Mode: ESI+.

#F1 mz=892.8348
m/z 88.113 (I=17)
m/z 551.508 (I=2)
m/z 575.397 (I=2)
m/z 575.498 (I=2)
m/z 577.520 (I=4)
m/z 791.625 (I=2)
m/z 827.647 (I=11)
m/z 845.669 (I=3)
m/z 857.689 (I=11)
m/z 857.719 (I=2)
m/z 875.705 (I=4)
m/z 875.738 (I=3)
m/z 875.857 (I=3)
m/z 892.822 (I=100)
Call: Ion formula probably C56H110NO6+. Observed at 10.4 min.

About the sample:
Sample: method: positive mode; run type: pooled QC
Study: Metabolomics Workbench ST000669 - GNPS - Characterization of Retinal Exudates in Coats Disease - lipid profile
